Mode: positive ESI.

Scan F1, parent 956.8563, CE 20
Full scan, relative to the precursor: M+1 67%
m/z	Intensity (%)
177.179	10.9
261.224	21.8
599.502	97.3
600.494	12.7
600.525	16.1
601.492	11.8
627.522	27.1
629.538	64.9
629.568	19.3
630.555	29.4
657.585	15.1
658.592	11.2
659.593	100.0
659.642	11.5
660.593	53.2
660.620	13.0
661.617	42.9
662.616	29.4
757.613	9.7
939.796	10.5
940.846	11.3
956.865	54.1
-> Ion formula probably C61H114NO6+. Class: Glycerolipids. RT = 9.8 min.
Annotated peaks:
- 956.865: precursor
- 661.617: C43H81O4+
- 660.593: C42H78NO4+
- 659.593: C43H79O4+
- 658.592: C39H80NO6+
- 657.585: C43H77O4+
- 629.568: C38H77O6+
- 600.494: C38H66NO4+
- 599.502: C39H67O4+

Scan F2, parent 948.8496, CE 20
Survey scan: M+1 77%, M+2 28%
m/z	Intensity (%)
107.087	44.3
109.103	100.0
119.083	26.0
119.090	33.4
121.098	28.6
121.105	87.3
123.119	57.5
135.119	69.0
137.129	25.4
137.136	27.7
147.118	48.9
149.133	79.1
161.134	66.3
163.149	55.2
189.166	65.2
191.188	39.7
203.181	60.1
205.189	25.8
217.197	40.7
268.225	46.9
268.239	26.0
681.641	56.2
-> Low-mass fragments fit 163.149 C12H19+, 149.133 C11H17+, 147.118 C11H15+. Formula: undetermined. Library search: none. RT = 9.9 min

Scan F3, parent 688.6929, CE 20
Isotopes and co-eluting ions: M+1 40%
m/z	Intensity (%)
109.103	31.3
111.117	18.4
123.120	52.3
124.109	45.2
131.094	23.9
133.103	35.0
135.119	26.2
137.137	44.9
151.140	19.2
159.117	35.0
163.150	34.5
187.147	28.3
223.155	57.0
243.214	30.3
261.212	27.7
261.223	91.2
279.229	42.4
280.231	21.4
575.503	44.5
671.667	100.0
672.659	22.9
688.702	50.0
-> Losses from the precursor: NH3 to 671.667. Low-mass fragments fit 159.117 C12H15+, 111.117 C8H15+. Formula: undetermined. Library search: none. RT = 9.8 min

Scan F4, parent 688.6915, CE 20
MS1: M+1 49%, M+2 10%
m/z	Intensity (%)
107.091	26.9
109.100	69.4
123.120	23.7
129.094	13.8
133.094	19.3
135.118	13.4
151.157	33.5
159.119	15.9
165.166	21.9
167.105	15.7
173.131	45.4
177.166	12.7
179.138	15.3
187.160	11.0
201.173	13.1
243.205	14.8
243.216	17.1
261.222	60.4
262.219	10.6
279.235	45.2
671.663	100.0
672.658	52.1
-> Losses from the precursor: NH3 to 671.663. Formula: undetermined. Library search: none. RT = 9.8 min

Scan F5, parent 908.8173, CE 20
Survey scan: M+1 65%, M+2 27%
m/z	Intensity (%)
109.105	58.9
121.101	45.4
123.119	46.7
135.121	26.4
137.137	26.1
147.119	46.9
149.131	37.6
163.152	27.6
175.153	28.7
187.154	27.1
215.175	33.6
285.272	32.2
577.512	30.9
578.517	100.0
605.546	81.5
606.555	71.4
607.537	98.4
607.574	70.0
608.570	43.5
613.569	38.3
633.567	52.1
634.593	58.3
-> Ion formula probably C63H106NO2+. This scan alone may not settle the call. Much of the strong signal is not assigned to this ion. RT = 9.9 min

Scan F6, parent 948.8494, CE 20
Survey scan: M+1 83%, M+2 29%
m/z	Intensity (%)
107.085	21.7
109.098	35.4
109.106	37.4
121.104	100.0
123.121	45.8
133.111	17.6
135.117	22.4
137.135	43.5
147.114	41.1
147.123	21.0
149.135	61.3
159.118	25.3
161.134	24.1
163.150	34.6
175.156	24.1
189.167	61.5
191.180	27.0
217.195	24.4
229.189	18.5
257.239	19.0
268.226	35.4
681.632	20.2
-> Low-mass fragments fit 147.123 C5H15N4O+, 107.085 C8H11+. Formula: undetermined. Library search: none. RT = 9.9 min

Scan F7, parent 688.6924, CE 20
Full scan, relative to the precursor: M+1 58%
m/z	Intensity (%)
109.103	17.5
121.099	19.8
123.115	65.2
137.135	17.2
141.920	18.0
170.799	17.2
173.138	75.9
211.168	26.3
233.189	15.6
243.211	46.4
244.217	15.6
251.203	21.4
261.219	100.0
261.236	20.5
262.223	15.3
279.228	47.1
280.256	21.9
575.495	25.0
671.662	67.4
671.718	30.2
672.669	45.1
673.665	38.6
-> Low-mass fragments fit 173.138 C7H17N4O+. Formula: undetermined. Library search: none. RT = 9.8 min

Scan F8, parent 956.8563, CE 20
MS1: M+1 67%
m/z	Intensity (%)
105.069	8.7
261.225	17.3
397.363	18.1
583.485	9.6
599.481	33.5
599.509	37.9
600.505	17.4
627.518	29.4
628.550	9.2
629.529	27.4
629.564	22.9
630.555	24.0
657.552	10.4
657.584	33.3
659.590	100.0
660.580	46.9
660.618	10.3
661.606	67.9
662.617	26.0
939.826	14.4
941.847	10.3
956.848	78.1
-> Losses from the precursor: NH3 to 939.826. Formula: undetermined. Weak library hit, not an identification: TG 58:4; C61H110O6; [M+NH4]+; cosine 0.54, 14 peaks. RT = 9.8 min

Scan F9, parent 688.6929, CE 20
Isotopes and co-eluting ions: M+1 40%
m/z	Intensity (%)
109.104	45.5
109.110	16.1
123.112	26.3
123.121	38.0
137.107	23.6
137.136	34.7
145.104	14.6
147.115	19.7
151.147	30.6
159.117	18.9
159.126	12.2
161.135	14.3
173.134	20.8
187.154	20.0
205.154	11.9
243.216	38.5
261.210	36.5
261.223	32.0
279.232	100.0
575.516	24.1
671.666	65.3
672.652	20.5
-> Losses from the precursor: NH3 to 671.666. Low-mass fragments fit 159.117 C12H15+, 137.107 C8H13N2+. Formula: undetermined. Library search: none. RT = 9.8 min

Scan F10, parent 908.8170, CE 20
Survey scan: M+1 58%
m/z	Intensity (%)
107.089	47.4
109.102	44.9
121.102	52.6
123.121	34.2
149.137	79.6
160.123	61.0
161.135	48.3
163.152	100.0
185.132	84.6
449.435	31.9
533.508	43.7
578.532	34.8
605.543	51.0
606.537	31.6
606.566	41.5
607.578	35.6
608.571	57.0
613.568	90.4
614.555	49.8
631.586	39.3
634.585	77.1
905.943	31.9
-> Ion formula probably C63H106NO2+. This scan alone may not settle the call. RT = 9.9 min

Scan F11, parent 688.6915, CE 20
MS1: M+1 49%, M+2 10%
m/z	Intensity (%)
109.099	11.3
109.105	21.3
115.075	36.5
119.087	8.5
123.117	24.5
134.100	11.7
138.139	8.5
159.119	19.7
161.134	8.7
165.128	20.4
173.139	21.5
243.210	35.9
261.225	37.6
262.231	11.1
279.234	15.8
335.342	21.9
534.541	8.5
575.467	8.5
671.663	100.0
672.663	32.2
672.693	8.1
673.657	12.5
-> Losses from the precursor: NH3 to 671.663. Low-mass fragments fit 123.117 C9H15+, 119.087 C9H11+. Formula: undetermined. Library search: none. RT = 9.8 min

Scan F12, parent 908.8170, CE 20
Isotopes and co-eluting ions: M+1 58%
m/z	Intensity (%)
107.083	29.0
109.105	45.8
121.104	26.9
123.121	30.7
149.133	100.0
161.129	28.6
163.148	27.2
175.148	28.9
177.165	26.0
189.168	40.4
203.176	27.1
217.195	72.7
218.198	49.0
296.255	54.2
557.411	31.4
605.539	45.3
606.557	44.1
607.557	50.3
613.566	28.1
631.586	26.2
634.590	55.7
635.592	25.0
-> Ion formula probably C63H106NO2+. This scan alone may not settle the call. Much of the strong signal is not assigned to this ion. RT = 9.9 min

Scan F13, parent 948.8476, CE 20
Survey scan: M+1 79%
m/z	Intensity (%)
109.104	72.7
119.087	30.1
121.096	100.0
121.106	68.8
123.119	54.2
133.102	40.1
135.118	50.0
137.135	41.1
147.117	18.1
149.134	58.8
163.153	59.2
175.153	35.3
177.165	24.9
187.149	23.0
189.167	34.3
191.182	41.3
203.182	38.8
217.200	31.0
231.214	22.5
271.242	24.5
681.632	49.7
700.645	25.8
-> Low-mass fragments fit 147.117 C11H15+, 133.102 C10H13+. Formula: undetermined. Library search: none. RT = 9.9 min

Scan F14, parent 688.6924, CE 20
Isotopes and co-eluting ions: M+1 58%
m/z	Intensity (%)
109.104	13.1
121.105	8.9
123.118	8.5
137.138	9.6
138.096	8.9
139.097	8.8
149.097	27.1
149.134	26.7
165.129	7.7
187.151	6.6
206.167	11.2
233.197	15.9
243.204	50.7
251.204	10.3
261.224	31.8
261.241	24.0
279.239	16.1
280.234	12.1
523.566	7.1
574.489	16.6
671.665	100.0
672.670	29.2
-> Losses from the precursor: NH3 to 671.665. Low-mass fragments fit 149.097 C10H13O+. Formula: undetermined. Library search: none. RT = 9.8 min

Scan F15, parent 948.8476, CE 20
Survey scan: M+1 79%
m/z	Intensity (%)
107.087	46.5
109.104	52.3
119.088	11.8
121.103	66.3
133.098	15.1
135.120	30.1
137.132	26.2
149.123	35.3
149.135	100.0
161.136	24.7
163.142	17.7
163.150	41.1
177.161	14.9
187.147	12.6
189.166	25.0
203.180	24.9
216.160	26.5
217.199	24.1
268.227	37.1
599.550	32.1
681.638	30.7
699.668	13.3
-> Low-mass fragments fit 137.132 C10H17+. Formula: undetermined. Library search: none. RT = 9.9 min

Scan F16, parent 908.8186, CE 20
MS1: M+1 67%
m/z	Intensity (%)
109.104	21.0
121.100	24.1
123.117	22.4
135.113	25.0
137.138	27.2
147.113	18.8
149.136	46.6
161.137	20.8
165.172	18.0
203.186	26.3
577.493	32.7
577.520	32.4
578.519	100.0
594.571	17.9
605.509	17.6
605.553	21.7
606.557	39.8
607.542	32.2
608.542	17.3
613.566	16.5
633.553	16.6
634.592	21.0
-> Ion formula probably C63H106NO2+. This scan alone may not settle the call. RT = 9.9 min

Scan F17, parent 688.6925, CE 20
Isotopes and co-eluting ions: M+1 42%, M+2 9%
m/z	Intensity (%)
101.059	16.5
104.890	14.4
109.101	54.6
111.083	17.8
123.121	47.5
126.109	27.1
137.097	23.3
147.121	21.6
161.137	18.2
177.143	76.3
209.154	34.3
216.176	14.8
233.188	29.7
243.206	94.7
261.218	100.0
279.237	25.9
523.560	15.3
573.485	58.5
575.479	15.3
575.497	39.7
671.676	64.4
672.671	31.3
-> Low-mass fragments fit 137.097 C9H13O+, 109.101 C8H13+. Formula: undetermined. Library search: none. RT = 9.8 min

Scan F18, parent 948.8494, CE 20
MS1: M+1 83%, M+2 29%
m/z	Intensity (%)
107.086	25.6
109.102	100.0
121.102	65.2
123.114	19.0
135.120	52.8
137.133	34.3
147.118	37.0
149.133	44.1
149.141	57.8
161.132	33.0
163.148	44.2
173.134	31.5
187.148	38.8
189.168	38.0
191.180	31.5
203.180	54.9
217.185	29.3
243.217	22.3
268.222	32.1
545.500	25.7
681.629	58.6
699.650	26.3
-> Low-mass fragments fit 163.148 C12H19+, 161.132 C12H17+, 149.133 C11H17+, 137.133 C10H17+, 109.102 C8H13+, 107.086 C8H11+. Formula: undetermined. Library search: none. RT = 9.9 min

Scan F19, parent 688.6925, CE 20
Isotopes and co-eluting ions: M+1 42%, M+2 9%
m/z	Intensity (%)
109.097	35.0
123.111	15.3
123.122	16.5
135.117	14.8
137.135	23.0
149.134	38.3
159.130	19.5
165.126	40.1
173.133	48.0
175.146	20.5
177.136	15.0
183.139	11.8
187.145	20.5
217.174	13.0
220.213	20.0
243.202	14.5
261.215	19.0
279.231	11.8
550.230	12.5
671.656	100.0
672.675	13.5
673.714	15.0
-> Low-mass fragments fit 173.133 C13H17+, 149.134 C11H17+. Candidate ion formulas, none certain: C46H90NO2+ 0.34. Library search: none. RT = 9.8 min

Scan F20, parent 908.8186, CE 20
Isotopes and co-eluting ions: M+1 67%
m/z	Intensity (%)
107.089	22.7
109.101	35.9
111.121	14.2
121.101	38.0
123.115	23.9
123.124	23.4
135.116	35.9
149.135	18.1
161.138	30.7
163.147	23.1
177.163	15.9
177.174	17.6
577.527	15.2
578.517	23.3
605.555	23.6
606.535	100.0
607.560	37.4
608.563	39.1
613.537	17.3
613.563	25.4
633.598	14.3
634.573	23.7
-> Ion formula probably C63H106NO2+. This scan alone may not settle the call. RT = 9.9 min.
Annotated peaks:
- 633.598: C45H77O+
- 613.537: C44H69O+
- 177.163: C13H21+
- 163.147: C12H19+
- 109.101: C8H13+

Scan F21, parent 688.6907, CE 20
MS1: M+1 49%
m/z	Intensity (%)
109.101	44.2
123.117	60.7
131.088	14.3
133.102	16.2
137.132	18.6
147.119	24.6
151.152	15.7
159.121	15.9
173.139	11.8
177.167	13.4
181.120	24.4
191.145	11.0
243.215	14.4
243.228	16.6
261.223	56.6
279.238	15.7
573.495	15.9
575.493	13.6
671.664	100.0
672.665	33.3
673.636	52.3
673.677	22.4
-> Losses from the precursor: NH3 to 671.664. Candidate ion formulas, none certain: C46H90NO2+ 0.65. The first would be C46H86O2 as [M+NH4]+. Under C46H90NO2+: fragment formulas: 671.664 C46H87O2+, 261.223 C18H29O+, 137.132 C10H17+, 133.102 C10H13+, 123.117 C9H15+, 109.101 C8H13+. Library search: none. RT = 9.8 min

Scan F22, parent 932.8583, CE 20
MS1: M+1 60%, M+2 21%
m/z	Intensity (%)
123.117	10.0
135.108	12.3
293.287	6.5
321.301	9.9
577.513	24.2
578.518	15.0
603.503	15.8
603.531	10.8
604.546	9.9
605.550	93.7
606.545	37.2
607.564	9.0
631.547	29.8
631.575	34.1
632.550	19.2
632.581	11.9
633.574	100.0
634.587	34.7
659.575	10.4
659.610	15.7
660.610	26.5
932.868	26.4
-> Composition C59H114NO6+; not identified further. Class: Glycerolipids. RT = 9.9 min.
Annotated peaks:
- 932.868: precursor
- 660.610: C39H82NO6+
- 632.581: C37H78NO6+
- 607.564: C39H75O4+
- 606.545: C38H72NO4+
- 605.550: C39H73O4+
- 604.546: C35H74NO6+
- 603.531: C39H71O4+
- 578.518: C36H68NO4+
- 123.117: C9H15+

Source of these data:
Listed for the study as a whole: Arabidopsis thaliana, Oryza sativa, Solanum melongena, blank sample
Instrument: Waters XEVO-G2QTOF
Project: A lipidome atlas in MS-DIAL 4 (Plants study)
